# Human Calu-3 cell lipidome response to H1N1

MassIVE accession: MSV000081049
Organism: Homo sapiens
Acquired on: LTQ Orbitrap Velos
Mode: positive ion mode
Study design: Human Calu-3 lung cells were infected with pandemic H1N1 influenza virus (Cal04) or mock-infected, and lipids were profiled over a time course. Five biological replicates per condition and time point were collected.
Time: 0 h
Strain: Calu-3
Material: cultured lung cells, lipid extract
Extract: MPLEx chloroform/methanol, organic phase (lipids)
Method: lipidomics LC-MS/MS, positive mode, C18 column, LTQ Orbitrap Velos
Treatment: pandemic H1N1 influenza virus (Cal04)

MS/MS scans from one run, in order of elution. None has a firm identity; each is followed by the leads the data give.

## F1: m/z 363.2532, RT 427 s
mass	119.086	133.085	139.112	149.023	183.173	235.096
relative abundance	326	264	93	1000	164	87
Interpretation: [M+H]+ of C22H34O4; a weak lead is Diheptyl phthalate, CCCCCCCOC(=O)c1ccccc1C(=O)OCCCCCCC or something close to it. Class: Benzene and substituted derivatives.
Candidates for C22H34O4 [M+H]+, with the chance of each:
Diheptyl phthalate, CCCCCCCOC(=O)c1ccccc1C(=O)OCCCCCCC 30%
Diisoheptyl phthalate, CC(C)CCCCOC(=O)c1ccccc1C(=O)OCCCCC(C)C 6%
something else 64%
Peak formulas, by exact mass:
235.096 C13H15O4+ (C9H20 lost)
149.023 C8H5O3+
139.112 C9H15O+
119.086 C9H11+

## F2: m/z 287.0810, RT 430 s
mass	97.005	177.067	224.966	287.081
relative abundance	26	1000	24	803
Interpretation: Best ion formula, uncertain: C9H21O6P2+.
Candidates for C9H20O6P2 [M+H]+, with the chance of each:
CCC1(COP(C)(=O)OC)COP(C)(=O)OC1 29%
something else 71%
Peak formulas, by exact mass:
287.081 precursor
177.067 C7H14O3P+ (C2H7O3P lost)

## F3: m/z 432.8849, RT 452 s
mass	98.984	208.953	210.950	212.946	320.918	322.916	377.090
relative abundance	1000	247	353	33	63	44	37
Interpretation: Likely inorganic or metal-containing ion.

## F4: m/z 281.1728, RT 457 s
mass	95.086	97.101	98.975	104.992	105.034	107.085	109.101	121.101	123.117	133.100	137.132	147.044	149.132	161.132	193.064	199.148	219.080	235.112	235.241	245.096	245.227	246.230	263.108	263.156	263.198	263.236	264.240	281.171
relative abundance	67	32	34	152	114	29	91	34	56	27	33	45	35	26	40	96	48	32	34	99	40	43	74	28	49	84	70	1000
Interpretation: Best ion formula, uncertain: C14H26NaO4+. The call may need more than this one scan.

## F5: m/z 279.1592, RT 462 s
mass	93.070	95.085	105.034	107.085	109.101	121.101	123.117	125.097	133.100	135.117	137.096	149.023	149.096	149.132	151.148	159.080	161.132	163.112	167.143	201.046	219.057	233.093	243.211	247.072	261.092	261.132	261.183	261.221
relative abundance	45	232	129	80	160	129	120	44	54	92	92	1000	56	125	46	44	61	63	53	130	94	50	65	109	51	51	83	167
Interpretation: C16H23O4+; most likely C16H22O4 as [M+H]+. No structure assigned. Class: Benzene and substituted derivatives.
Candidates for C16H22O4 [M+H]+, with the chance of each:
Dibutyl phthalate, CCCCOC(=O)c1ccccc1C(=O)OCCCC 18%
Diisobutyl phthalate, CC(C)COC(=O)c1ccccc1C(=O)OCC(C)C 5%
ditert-butyl benzene-1,4-dicarboxylate, CC(C)(C)OC(=O)c1ccc(C(=O)OC(C)(C)C)cc1 4%
something else 73%
Peak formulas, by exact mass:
167.143 C11H19O+ (C5H4O3 lost)
163.112 C11H15O+ (C5H8O3 lost)
161.132 C12H17+ (C4H6O4 lost)
159.080 C11H11O+ (C5H12O3 lost)
151.148 C11H19+ (C5H4O4 lost)
149.132 C11H17+ (C5H6O4 lost)
149.096 C10H13O+ (C6H10O3 lost)
149.023 C8H5O3+ (C8H18O lost)
137.096 C9H13O+ (C7H10O3 lost)
135.117 C10H15+ (C6H8O4 lost)
133.100 C10H13+ (C6H10O4 lost)
125.097 C8H13O+ (C8H10O3 lost)
123.117 C9H15+ (C7H8O4 lost)
121.101 C9H13+ (C7H10O4 lost)
109.101 C8H13+ (C8H10O4 lost)
107.085 C8H11+ (C8H12O4 lost)
105.034 C7H5O+ (C9H18O3 lost)
95.085 C7H11+ (C9H12O4 lost)
93.070 C7H9+ (C9H14O4 lost)

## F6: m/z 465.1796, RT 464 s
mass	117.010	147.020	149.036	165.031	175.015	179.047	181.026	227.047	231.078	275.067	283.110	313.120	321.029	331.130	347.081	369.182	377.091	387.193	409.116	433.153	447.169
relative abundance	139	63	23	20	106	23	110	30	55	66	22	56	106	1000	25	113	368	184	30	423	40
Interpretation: Losses from the precursor: CH4O to 433.153. Tentative formulas, best first: C20H35O8P2+ (score 0.52, explains 100%). If right, neutral C20H34O8P2, [M+H]+. If C20H35O8P2+: assigned ions: 433.153 C19H31O7P2+, 377.091 C15H23O7P2+, 369.182 C19H30O5P+, 321.029 C11H15O7P2+, 313.120 C15H22O5P+, 231.078 C10H16O4P+, 181.026 C5H10O5P+, 175.015 C6H8O4P+, 147.020 C5H8O3P+.

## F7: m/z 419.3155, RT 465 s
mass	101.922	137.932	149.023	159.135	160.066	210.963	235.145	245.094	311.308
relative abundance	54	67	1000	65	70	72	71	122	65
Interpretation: C26H43O4+; most likely C26H42O4 as [M+H]+. No structure assigned. Class: Benzene and substituted derivatives.
Candidates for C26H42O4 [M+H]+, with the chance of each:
Diisononyl phthalate, CC(C)CCCCCCOC(=O)c1ccccc1C(=O)OCCCCCCC(C)C 18%
Octyl decyl phthalate, CCCCCCCCCCOC(=O)c1ccccc1C(=O)OCCCCCCCC 5%
Dinonyl phthalate, CCCCCCCCCOC(=O)c1ccccc1C(=O)OCCCCCCCCC 3%
something else 74%
Peak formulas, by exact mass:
149.023 C8H5O3+

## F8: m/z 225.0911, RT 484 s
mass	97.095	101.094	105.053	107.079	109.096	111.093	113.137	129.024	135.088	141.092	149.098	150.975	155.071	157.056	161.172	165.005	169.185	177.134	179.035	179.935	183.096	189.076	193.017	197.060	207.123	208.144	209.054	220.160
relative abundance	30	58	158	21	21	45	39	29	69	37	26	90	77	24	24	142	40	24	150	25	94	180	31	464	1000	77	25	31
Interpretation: The ion is C15H13O2+. This scan alone may not settle the call. Some main peaks are unassigned, so the spectrum may be mixed.
